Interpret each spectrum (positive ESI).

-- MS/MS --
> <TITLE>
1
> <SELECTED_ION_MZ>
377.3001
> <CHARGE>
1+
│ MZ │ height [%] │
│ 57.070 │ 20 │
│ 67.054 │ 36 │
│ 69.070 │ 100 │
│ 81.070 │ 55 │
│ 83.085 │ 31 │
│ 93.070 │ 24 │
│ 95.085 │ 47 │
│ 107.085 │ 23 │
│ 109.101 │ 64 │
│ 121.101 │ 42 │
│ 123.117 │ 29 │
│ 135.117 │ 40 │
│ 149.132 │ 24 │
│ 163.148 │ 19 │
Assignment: By mass alone: 163.148 C12H19+, 149.132 C11H17+, 135.117 C10H15+, 123.117 C9H15+, 121.101 C9H13+, 109.101 C8H13+, 107.085 C8H11+, 95.085 C7H11+, 93.070 C7H9+, 83.085 C6H11+, 81.070 C6H9+, 69.070 C5H9+, 67.054 C5H7+, 57.070 C4H9+. Elutes at 8.8 min.

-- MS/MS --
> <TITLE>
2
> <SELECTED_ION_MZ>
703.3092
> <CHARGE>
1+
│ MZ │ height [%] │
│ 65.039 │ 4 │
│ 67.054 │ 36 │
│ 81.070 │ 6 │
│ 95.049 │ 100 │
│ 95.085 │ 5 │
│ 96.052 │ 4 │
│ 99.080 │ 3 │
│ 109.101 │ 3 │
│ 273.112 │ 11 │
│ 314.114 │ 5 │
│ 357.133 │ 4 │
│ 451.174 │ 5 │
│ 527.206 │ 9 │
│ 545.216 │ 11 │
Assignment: Ranked ion formulas (unconfirmed): C40H47O11+, score 0.80. Top candidate: [M+H]+ of C40H46O11. Under C40H47O11+: main product ions: 545.216 C32H33O8+, 527.206 C32H31O7+, 451.174 C26H27O7+, 273.112 C16H17O4+, 95.085 C7H11+, 95.049 C6H7O+, 81.070 C6H9+, 67.054 C5H7+. Elutes at 8.4 min.

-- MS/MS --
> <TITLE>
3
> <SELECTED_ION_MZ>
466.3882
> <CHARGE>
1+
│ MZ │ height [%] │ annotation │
│ 67.054 │ 55 │ C5H7+ │
│ 81.070 │ 74 │ C6H9+ │
│ 93.070 │ 48 │ C7H9+ │
│ 95.049 │ 58 │ C6H7O+ │
│ 95.085 │ 75 │ C7H11+ │
│ 107.085 │ 51 │ C8H11+ │
│ 109.101 │ 61 │ C8H13+ │
│ 119.085 │ 28 │ C9H11+ │
│ 121.101 │ 100 │ C9H13+ │
│ 133.101 │ 58 │ C10H13+ │
│ 135.117 │ 71 │ C10H15+ │
│ 147.117 │ 34 │ C11H15+ │
│ 161.132 │ 29 │ C12H17+ │
│ 431.351 │ 54 │ C28H47O3+ (H2O + NH3 lost) │
Assignment: A weak lead: MG 25:4, C28H48O4, [M+NH4]+. Confidence 0.51. Elutes at 8.5 min.

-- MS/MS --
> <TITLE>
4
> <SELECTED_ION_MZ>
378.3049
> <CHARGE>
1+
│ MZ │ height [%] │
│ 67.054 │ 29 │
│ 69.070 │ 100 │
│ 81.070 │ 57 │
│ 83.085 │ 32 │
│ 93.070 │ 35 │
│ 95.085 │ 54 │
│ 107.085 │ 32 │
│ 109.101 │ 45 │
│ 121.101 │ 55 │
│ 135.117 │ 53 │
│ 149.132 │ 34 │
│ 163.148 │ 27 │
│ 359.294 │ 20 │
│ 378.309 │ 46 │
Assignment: By mass alone: 163.148 C12H19+, 149.132 C11H17+, 135.117 C10H15+, 121.101 C9H13+, 109.101 C8H13+, 107.085 C8H11+, 95.085 C7H11+, 93.070 C7H9+, 83.085 C6H11+, 81.070 C6H9+, 69.070 C5H9+, 67.054 C5H7+. Elutes at 8.7 min.

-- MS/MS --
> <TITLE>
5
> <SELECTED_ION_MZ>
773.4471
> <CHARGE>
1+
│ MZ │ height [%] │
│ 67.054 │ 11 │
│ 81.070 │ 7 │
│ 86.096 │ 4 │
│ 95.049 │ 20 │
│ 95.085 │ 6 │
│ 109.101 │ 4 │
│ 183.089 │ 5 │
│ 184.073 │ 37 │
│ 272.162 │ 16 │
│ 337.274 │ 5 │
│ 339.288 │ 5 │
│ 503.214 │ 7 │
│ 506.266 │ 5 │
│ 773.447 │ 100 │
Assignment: By mass alone: 109.101 C8H13+, 95.085 C7H11+, 95.049 C6H7O+, 86.096 C5H12N+, 81.070 C6H9+, 67.054 C5H7+. Elutes at 8.5 min.

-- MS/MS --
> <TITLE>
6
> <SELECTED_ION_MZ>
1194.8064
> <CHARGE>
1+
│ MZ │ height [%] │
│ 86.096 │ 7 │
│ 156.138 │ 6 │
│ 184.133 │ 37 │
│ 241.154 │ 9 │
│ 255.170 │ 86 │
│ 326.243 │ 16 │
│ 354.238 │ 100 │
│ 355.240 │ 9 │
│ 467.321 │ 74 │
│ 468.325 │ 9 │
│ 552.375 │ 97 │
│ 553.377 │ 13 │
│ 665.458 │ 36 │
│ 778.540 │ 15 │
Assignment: By mass alone: 156.138 C9H18NO+, 86.096 C5H12N+. Elutes at 8.4 min.

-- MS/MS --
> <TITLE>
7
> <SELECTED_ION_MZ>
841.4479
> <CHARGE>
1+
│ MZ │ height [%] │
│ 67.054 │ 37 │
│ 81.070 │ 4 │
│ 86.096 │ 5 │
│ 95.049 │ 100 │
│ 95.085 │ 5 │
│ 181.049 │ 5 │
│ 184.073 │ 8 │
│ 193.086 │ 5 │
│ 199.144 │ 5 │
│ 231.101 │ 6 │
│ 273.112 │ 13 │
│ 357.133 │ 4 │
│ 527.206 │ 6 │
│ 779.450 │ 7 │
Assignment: By mass alone: 95.049 C6H7O+, 67.054 C5H7+. Elutes at 8.5 min.

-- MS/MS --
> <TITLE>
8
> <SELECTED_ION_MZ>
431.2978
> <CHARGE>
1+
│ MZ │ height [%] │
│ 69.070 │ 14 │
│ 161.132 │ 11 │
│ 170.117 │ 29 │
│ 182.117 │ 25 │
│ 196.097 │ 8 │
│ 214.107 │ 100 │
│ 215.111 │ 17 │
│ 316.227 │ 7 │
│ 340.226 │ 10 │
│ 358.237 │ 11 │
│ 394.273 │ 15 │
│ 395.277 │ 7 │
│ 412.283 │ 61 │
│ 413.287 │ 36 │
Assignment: [M+H]+ of C26H39NO4; best candidate, uncertain: CCC(C)c1c(O)c(C(=O)C2C3C(C)CC(C)CC3C=CC2C2(C)OC2C)c(O)n1C. The selected precursor is its M+1 isotope peak. Confidence 0.55. Elutes at 8.9 min.

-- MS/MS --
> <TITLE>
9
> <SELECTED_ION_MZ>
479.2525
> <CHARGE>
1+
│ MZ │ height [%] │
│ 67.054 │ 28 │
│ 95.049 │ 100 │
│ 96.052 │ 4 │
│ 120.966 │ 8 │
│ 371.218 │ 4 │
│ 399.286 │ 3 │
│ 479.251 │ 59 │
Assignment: By mass alone: 95.049 C6H7O+, 67.054 C5H7+. Elutes at 8.2 min.

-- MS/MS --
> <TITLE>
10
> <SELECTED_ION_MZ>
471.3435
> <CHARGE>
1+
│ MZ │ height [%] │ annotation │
│ 95.049 │ 1 │ C6H7O+ │
│ 125.023 │ 2 │ C6H5O3+ │
│ 403.281 │ 6 │ C23H40NaO4+ (C5H8 lost) │
│ 404.285 │ 1 │  │
│ 453.332 │ 1 │ C28H46NaO3+ (H2O lost) │
│ 471.343 │ 100 │ C28H48NaO4+ precursor │
Assignment: Best ion formula, uncertain: C28H48NaO4+. Confidence 0.71. Elutes at 8.6 min.

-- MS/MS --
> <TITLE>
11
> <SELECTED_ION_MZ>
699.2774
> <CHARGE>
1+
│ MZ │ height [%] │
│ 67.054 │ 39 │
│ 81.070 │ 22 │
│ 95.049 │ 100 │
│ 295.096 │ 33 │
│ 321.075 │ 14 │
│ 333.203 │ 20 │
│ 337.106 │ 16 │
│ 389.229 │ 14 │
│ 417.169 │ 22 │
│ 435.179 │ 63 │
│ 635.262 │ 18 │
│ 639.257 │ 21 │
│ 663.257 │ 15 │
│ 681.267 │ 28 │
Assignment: Neutral losses: H2O to 681.267, 2 H2O to 663.257, C2H4O2 to 639.257, CH2O2 + H2O to 635.262. By mass alone: 95.049 C6H7O+, 81.070 C6H9+, 67.054 C5H7+. Ranked ion formulas (unconfirmed): C38H44NaO11+, score 0.36. Elutes at 8.4 min.

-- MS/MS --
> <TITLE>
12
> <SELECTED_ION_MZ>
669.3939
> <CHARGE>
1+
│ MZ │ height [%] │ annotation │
│ 67.054 │ 4 │ C5H7+ │
│ 81.070 │ 4 │ C6H9+ │
│ 95.049 │ 9 │ C6H7O+ │
│ 95.085 │ 4 │ C7H11+ │
│ 107.085 │ 2 │ C8H11+ │
│ 109.101 │ 3 │ C8H13+ │
│ 191.031 │ 2 │ C8H8NaO4+ │
│ 269.114 │ 6 │ C15H18NaO3+ │
│ 273.111 │ 2 │ C16H17O4+ │
│ 313.104 │ 22 │ C16H18NaO5+ │
│ 314.107 │ 2 │  │
│ 379.281 │ 2 │ C21H40NaO4+ │
│ 625.404 │ 2 │ C36H58NaO7+ (CO2 lost) │
│ 669.395 │ 100 │ C37H58NaO9+ precursor │
Assignment: Best ion formula, uncertain: C37H58NaO9+. Confidence 0.65. Elutes at 8.5 min.

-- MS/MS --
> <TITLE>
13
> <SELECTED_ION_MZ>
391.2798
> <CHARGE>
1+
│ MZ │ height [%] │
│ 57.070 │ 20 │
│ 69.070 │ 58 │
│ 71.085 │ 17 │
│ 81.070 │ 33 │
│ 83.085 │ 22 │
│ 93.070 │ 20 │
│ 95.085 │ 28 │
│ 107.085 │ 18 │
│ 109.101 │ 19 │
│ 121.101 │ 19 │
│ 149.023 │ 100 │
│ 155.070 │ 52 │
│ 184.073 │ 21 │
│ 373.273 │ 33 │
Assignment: By mass alone: 155.070 C8H11O3+, 121.101 C9H13+, 109.101 C8H13+, 107.085 C8H11+, 95.085 C7H11+, 93.070 C7H9+, 83.085 C6H11+, 81.070 C6H9+, 71.085 C5H11+, 69.070 C5H9+, 57.070 C4H9+. Elutes at 8.7 min.

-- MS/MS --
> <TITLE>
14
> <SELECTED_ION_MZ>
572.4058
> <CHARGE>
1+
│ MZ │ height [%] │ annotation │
│ 60.081 │ 4 │ C3H10N+ │
│ 86.096 │ 20 │ C5H12N+ │
│ 104.107 │ 11 │ C5H14NO+ │
│ 125.000 │ 8 │ C2H6O4P+ │
│ 184.073 │ 100 │ C5H15NO4P+ │
│ 572.406 │ 30 │ C31H59NO6P+ precursor │
Assignment: A weak lead: LPC 23:2 or its isomer PC O-23:2, C31H60NO7P, [M+H-H2O]+. Confidence 0.60. Elutes at 8.4 min.

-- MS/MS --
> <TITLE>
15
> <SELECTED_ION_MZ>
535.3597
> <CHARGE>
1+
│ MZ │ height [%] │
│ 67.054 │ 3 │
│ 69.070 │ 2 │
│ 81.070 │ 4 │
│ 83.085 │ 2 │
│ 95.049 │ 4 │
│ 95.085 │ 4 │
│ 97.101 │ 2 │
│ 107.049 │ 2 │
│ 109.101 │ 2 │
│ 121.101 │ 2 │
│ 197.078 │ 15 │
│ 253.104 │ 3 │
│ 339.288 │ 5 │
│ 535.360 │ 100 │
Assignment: By mass alone: 121.101 C9H13+, 109.101 C8H13+, 107.049 C7H7O+, 97.101 C7H13+, 95.085 C7H11+, 95.049 C6H7O+, 83.085 C6H11+, 81.070 C6H9+, 69.070 C5H9+, 67.054 C5H7+. Ranked ion formulas (unconfirmed): C29H52NaO7+, score 0.28. Elutes at 8.5 min.

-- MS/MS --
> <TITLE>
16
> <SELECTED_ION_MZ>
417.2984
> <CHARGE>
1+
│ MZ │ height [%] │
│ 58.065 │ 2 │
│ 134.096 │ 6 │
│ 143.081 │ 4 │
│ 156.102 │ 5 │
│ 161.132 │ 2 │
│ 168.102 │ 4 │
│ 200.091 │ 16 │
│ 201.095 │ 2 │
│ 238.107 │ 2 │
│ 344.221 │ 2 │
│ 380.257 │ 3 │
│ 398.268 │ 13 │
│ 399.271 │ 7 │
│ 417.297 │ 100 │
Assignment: By mass alone: 161.132 C12H17+, 156.102 C8H14NO2+, 143.081 C6H11N2O2+, 134.096 C9H12N+, 58.065 C3H8N+. Elutes at 8.3 min.

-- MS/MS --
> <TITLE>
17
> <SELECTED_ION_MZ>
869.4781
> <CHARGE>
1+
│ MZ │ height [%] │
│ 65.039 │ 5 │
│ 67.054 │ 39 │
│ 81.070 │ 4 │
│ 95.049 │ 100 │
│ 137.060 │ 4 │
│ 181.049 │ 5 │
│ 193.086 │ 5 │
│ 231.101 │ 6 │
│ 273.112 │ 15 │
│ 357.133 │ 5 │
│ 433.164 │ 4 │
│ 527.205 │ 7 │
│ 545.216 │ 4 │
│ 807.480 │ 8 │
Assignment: By mass alone: 95.049 C6H7O+, 67.054 C5H7+. Elutes at 8.9 min.

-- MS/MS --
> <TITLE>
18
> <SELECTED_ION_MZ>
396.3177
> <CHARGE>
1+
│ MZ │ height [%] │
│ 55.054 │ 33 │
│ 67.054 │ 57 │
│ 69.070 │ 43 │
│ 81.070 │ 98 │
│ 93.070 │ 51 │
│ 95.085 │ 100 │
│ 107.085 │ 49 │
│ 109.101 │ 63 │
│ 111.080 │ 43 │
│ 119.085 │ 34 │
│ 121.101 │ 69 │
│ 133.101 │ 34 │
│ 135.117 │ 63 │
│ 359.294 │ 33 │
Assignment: By mass alone: 135.117 C10H15+, 133.101 C10H13+, 121.101 C9H13+, 119.085 C9H11+, 111.080 C7H11O+, 109.101 C8H13+, 107.085 C8H11+, 95.085 C7H11+, 93.070 C7H9+, 81.070 C6H9+, 69.070 C5H9+, 67.054 C5H7+, 55.054 C4H7+. Elutes at 8.3 min.

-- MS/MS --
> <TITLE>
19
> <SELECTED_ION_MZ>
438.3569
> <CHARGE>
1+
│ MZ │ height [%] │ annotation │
│ 67.054 │ 36 │ C5H7+ │
│ 69.070 │ 59 │ C5H9+ │
│ 81.070 │ 100 │ C6H9+ │
│ 83.085 │ 45 │ C6H11+ │
│ 93.070 │ 36 │ C7H9+ │
│ 95.085 │ 89 │ C7H11+ │
│ 107.085 │ 43 │ C8H11+ │
│ 109.101 │ 66 │ C8H13+ │
│ 121.101 │ 64 │ C9H13+ │
│ 123.117 │ 35 │ C9H15+ │
│ 135.117 │ 77 │ C10H15+ │
│ 149.132 │ 56 │ C11H17+ │
│ 165.091 │ 32 │ C10H13O2+ │
│ 359.330 │ 55 │ C25H43O+ (CH5NO3 lost) │
Assignment: C26H48NO4+; most likely C26H44O4 as [M+NH4]+. No structure assigned. Confidence 0.85. Elutes at 8.3 min.

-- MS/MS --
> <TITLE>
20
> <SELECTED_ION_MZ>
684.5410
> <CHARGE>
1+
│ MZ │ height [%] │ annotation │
│ 67.054 │ 44 │ C5H7+ │
│ 69.070 │ 21 │ C5H9+ │
│ 81.070 │ 52 │ C6H9+ │
│ 83.085 │ 20 │ C6H11+ │
│ 93.070 │ 20 │ C7H9+ │
│ 95.085 │ 45 │ C7H11+ │
│ 109.101 │ 45 │ C8H13+ │
│ 121.101 │ 22 │ C9H13+ │
│ 149.132 │ 20 │ C11H17+ │
│ 229.143 │ 42 │ C12H21O4+ │
│ 269.174 │ 20 │ C15H25O4+ │
│ 337.273 │ 100 │ C21H37O3+ │
│ 491.372 │ 25 │  │
│ 531.404 │ 29 │  │
Assignment: Best ion formula, uncertain: C39H74NO8+. This scan alone may not settle the call. Confidence 0.68. Elutes at 8.6 min.

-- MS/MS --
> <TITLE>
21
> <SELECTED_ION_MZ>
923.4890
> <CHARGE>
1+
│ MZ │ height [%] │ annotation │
│ 67.054 │ 13 │ C5H7+ │
│ 95.049 │ 31 │ C6H7O+ │
│ 295.094 │ 33 │ C16H16NaO4+ │
│ 481.329 │ 7 │ C29H46NaO4+ │
│ 575.370 │ 100 │ C35H52NaO5+ │
│ 576.372 │ 16 │  │
│ 587.370 │ 7 │ C36H52NaO5+ │
│ 615.363 │ 11 │ C37H52NaO6+ │
│ 631.395 │ 9 │ C38H56NaO6+ │
│ 829.464 │ 9 │  │
│ 847.473 │ 24 │ C51H68NaO9+ (C2H4O3 lost) │
│ 879.497 │ 10 │  │
│ 891.464 │ 10 │ C52H68NaO11+ (CH4O lost) │
│ 923.479 │ 24 │  │
Assignment: C53H72NaO12+; most likely C53H72O12 as [M+Na]+. No structure assigned. Another ion of the same compound would help confirm this. Confidence 0.79. Elutes at 8.9 min.

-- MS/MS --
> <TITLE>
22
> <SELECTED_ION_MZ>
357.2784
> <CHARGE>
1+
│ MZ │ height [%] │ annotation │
│ 67.054 │ 27 │ C5H7+ │
│ 69.070 │ 27 │ C5H9+ │
│ 81.070 │ 43 │ C6H9+ │
│ 93.070 │ 29 │ C7H9+ │
│ 95.085 │ 41 │ C7H11+ │
│ 107.085 │ 27 │ C8H11+ │
│ 109.101 │ 29 │ C8H13+ │
│ 121.101 │ 37 │ C9H13+ │
│ 135.117 │ 32 │ C10H15+ │
│ 214.107 │ 43 │  │
│ 315.231 │ 100 │ C21H31O2+ (C3H6 lost) │
│ 316.235 │ 67 │  │
│ 340.227 │ 29 │  │
│ 357.278 │ 50 │ C24H37O2+ precursor │
Assignment: Best ion formula, uncertain: C24H37O2+. Confidence 0.78. Elutes at 8.6 min.

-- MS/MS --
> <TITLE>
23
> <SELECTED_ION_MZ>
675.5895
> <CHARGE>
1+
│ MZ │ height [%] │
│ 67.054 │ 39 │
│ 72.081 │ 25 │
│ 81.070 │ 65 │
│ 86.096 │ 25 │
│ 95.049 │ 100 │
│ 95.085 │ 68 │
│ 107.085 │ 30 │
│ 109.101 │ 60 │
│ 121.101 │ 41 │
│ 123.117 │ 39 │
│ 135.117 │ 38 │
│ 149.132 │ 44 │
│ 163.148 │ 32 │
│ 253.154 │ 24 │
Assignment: By mass alone: 163.148 C12H19+, 149.132 C11H17+, 135.117 C10H15+, 123.117 C9H15+, 121.101 C9H13+, 109.101 C8H13+, 107.085 C8H11+, 95.085 C7H11+, 95.049 C6H7O+, 86.096 C5H12N+, 81.070 C6H9+, 72.081 C4H10N+, 67.054 C5H7+. Possible markers: 86.096 (leucine or isoleucine immonium). Elutes at 8.3 min.

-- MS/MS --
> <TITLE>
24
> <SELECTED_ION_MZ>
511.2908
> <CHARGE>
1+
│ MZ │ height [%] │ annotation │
│ 55.054 │ 5 │ C4H7+ │
│ 69.070 │ 3 │  │
│ 72.081 │ 100 │ C4H10N+ │
│ 120.081 │ 86 │ C8H10N+ │
│ 166.086 │ 18 │ C9H12NO2+ │
│ 171.149 │ 9 │ C9H19N2O+ │
│ 199.144 │ 7 │ C10H19N2O2+ │
│ 219.149 │ 90 │ C13H19N2O+ │
│ 220.152 │ 6 │  │
│ 247.144 │ 75 │ C14H19N2O2+ │
│ 248.147 │ 5 │  │
│ 265.154 │ 48 │ C14H21N2O3+ │
│ 266.157 │ 4 │  │
│ 346.212 │ 12 │ C19H28N3O3+ │
Assignment: Tentatively Bilaid A, CC(C)C(NC(=O)C(N)Cc1ccccc1)C(=O)NC(C(=O)NC(Cc1ccccc1)C(=O)O)C(C)C or a related isomer (C28H38N4O5, [M+H]+). Confidence 0.53. Elutes at 8.8 min.
Ranked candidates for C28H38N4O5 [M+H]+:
- Bilaid A, CC(C)C(NC(=O)C(N)Cc1ccccc1)C(=O)NC(C(=O)NC(Cc1ccccc1)C(=O)O)C(C)C, p=42%
- something else, p=58%

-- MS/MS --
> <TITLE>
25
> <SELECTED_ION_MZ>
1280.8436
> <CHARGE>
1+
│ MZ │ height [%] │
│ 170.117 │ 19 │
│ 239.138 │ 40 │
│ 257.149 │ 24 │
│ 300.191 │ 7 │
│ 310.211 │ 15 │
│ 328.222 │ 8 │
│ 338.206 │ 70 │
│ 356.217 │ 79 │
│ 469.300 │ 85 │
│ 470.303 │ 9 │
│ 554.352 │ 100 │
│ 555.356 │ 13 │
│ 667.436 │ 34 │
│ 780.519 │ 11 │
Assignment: By mass alone: 170.117 C9H16NO2+. Elutes at 8.5 min.

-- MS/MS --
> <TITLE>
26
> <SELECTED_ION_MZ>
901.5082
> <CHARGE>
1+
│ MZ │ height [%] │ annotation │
│ 67.054 │ 37 │ C5H7+ │
│ 81.070 │ 5 │ C6H9+ │
│ 95.049 │ 100 │ C6H7O+ │
│ 181.049 │ 4 │ C9H9O4+ │
│ 193.086 │ 5 │ C11H13O3+ │
│ 231.101 │ 7 │ C14H15O3+ │
│ 273.112 │ 18 │ C16H17O4+ │
│ 357.133 │ 6 │ C20H21O6+ │
│ 433.163 │ 5 │ C26H25O6+ │
│ 451.174 │ 5 │ C26H27O7+ │
│ 527.206 │ 9 │ C32H31O7+ │
│ 545.216 │ 6 │ C32H33O8+ │
│ 739.418 │ 5 │ C46H59O8+ │
│ 807.480 │ 12 │ C51H67O8+ (C2H6O4 lost) │
Assignment: C53H73O12+; most likely C53H72O12 as [M+H]+. No structure assigned. Confidence 0.85. Elutes at 8.9 min.

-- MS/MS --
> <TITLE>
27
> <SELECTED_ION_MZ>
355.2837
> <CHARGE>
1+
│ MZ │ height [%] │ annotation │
│ 62.060 │ 100 │  │
│ 67.054 │ 45 │ C5H7+ │
│ 69.070 │ 38 │ C5H9+ │
│ 72.044 │ 88 │  │
│ 81.070 │ 78 │ C6H9+ │
│ 83.085 │ 39 │ C6H11+ │
│ 95.085 │ 83 │ C7H11+ │
│ 109.101 │ 60 │ C8H13+ │
│ 121.101 │ 39 │ C9H13+ │
│ 123.117 │ 39 │ C9H15+ │
│ 214.107 │ 77 │  │
│ 245.226 │ 60 │ C18H29+ │
│ 263.237 │ 68 │ C18H31O+ (C3H8O3 lost) │
│ 337.275 │ 34 │  │
Assignment: The ion is C21H39O4+. Confidence 1.00. Elutes at 8.4 min.

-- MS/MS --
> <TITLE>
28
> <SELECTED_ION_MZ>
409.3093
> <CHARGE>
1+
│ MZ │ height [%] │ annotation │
│ 57.070 │ 13 │ C4H9+ │
│ 69.070 │ 63 │ C5H9+ │
│ 81.070 │ 14 │ C6H9+ │
│ 83.085 │ 25 │ C6H11+ │
│ 95.085 │ 15 │ C7H11+ │
│ 107.085 │ 10 │ C8H11+ │
│ 109.101 │ 10 │ C8H13+ │
│ 173.096 │ 13 │ C12H13O+ │
│ 191.107 │ 9 │ C12H15O2+ │
│ 229.158 │ 11 │ C16H21O+ │
│ 267.174 │ 28 │ C19H23O+ │
│ 285.184 │ 12 │ C19H25O2+ │
│ 391.297 │ 11 │  │
│ 409.308 │ 100 │ C28H41O2+ precursor │
Assignment: The ion is C28H41O2+. This scan alone may not settle the call. Confidence 0.91. Elutes at 8.3 min.

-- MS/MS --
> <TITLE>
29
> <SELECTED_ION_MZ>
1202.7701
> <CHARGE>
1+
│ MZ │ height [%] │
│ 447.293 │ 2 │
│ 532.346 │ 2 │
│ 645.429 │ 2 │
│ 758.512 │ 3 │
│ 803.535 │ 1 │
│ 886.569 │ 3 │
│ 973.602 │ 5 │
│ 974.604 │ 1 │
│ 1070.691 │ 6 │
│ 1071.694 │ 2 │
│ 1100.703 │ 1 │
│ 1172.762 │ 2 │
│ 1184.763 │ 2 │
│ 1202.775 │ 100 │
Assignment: Neutral losses: CH2O to 1172.762. Elutes at 8.3 min.

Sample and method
Source given for the study: Alternaria
MS platform: Q Exactive
Sample: time: 3 weeks; extract: ethyl acetate; method: C18 reverse phase, positive ESI, Q Exactive; material: fungal culture extract
Data set: Chemical and Genetic Fungal Diversity
Repository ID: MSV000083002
